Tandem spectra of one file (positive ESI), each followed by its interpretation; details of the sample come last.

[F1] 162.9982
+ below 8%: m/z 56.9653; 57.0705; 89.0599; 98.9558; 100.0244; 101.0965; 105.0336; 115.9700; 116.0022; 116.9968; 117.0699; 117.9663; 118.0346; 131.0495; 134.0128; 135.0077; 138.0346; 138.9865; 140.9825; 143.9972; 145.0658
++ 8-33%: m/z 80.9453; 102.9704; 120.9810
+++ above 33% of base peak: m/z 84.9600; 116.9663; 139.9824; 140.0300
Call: Reads as inorganic or metal-containing ion. (p = 0.80). RT = 2.7 min

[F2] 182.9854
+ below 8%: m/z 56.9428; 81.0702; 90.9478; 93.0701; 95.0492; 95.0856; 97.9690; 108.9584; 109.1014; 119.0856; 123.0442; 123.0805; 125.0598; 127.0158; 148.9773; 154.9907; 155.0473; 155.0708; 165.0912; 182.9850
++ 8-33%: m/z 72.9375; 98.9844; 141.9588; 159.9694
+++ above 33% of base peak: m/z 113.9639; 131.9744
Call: Reads as inorganic or metal-containing ion. (p = 0.80). RT = 2.7 min

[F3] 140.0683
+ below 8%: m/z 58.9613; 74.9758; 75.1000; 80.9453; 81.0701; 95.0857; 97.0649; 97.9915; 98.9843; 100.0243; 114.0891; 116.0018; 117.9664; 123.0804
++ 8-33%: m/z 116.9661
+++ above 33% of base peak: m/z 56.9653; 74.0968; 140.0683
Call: Not annotated. RT = 2.6 min

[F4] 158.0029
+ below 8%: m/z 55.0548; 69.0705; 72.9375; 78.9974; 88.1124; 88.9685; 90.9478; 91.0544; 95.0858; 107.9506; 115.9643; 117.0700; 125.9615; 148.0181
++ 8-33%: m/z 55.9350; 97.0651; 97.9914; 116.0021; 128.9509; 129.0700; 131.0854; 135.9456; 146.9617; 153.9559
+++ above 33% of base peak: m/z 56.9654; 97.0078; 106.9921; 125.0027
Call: Not annotated. RT = 2.6 min

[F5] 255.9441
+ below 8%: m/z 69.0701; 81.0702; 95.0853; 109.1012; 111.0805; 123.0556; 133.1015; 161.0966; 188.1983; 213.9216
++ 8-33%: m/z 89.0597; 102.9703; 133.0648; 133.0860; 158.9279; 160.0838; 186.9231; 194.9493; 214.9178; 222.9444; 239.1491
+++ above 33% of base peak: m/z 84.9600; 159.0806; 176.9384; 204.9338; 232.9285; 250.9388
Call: Reads as inorganic or metal-containing ion. (p = 0.80). RT = 2.6 min

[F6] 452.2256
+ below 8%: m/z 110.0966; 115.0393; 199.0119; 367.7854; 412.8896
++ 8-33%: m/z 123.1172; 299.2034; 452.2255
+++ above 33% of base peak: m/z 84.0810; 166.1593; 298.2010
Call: [M+Na]+ of C21H35NO8; best candidate, uncertain: COC(=O)CCC(=O)OCCN1C(C)(C)CC(OC(=O)CCC(=O)OC)CC1(C)C. (p = 0.52). RT = 2.6 min.
Peak assignments: 452.2255 C21H35NNaO8+ (precursor) | 298.2010 C16H28NO4+ | 166.1593 C11H20N+ | 123.1172 C9H15+ | 84.0810 C5H10N+
Possible structures for C21H35NO8 [M+Na]+ (probability): 0.52 COC(=O)CCC(=O)OCCN1C(C)(C)CC(OC(=O)CCC(=O)OC)CC1(C)C | 0.48 none of these

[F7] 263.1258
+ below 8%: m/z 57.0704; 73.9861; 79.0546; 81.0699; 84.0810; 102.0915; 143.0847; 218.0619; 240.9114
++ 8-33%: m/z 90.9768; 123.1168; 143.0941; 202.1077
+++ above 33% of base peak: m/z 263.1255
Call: Small ions: 123.1168 C9H15+, 102.0915 C5H12NO+, 84.0810 C5H10N+, 81.0699 C6H9+, 79.0546 C6H7+, 57.0704 C4H9+. RT = 2.7 min

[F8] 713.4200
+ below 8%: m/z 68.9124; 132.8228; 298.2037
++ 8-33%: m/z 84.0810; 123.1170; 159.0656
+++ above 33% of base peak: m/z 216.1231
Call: Ion formula probably C34H62N2NaO12+. This ion alone may not settle the call. (p = 0.71). RT = 2.7 min.
Peak assignments: 216.1231 C10H18NO4+ | 159.0656 C7H11O4+ | 123.1170 C9H15+ | 84.0810 C5H10N+

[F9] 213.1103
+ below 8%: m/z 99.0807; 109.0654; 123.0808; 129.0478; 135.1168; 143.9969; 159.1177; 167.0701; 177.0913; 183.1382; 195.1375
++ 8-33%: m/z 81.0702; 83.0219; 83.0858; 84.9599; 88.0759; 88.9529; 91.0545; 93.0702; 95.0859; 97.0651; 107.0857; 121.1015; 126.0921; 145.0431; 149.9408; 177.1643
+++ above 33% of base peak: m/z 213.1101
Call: Ion formula probably C9H18NaO4+. This spectrum alone may not be enough to confirm it. RT = 2.7 min

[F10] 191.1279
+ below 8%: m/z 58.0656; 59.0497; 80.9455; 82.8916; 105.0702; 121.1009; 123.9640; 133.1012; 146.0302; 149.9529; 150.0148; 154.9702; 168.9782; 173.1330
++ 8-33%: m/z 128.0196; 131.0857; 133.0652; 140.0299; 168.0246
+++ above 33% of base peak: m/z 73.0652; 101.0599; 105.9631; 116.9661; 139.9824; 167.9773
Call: Likely formula C9H18O4 ([M+H]+, ion C9H19O4+). Some main peaks are unassigned, so the spectrum may be mixed. RT = 2.7 min

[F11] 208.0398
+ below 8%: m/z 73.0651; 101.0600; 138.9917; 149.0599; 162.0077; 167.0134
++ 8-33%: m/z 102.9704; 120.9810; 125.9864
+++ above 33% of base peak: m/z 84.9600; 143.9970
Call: Reads as calcium adduct ion (CaC7H10N3O2+). (p = 0.80). RT = 2.8 min

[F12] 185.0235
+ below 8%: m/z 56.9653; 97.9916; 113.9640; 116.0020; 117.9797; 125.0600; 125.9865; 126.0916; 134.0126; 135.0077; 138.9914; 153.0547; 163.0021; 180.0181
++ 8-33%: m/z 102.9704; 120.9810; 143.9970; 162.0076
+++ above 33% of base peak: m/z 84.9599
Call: Reads as calcium adduct ion (CaC5H9N2O3+). (p = 0.93). RT = 2.6 min

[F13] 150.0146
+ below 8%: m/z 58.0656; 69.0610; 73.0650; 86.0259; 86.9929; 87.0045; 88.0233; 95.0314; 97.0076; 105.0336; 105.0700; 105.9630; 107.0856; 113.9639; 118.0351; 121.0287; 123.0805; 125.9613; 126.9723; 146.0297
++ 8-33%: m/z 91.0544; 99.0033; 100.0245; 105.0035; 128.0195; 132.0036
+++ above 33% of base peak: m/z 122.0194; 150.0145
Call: Neutral losses: H2O to 132.0036, CO to 122.0194. RT = 2.7 min

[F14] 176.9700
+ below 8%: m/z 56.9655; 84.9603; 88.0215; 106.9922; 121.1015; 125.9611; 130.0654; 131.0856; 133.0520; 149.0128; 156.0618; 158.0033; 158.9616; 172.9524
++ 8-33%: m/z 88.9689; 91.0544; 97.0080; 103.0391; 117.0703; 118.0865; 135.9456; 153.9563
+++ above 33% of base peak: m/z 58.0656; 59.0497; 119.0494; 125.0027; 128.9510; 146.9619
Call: No confident match or formula. RT = 2.7 min

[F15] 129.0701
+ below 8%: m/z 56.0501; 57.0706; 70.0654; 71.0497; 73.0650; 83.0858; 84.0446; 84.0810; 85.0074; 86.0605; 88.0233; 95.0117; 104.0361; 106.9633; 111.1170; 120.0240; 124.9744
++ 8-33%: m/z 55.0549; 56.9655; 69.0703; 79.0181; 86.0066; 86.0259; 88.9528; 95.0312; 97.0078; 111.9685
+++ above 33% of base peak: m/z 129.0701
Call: Ion formula probably C10H9+. Some main peaks are unassigned, so the spectrum may be mixed. RT = 2.6 min

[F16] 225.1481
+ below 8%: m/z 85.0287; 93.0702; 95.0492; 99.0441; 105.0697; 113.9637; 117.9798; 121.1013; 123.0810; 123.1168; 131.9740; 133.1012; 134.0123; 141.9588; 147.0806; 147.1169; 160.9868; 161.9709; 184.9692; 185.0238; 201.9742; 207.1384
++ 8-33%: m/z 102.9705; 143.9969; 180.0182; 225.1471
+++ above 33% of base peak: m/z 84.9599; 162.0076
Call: Ion formula probably C13H21O3+. This scan alone may not settle the call. Some main peaks are unassigned, so the spectrum may be mixed. RT = 2.6 min

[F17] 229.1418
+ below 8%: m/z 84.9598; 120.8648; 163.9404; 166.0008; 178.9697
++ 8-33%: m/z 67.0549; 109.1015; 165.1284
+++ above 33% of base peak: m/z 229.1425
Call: Small ions: 109.1015 C8H13+. RT = 2.7 min

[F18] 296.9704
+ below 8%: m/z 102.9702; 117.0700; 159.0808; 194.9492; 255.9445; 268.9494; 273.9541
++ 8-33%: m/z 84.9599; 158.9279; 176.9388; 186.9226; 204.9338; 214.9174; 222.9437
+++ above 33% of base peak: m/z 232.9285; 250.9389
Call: Reads as inorganic or metal-containing ion. (p = 0.80). RT = 2.6 min

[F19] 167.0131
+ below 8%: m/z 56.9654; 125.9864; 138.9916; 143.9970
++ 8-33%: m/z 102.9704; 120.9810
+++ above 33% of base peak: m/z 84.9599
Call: Reads as inorganic or metal-containing ion. (p = 0.80). RT = 2.7 min

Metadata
MS platform: Q Exactive
Method: C18 positive ESI, Q Exactive
Run type: blank
Title: Amerindians UrbanizationGradient
Keywords: feces, urine, skin, urban
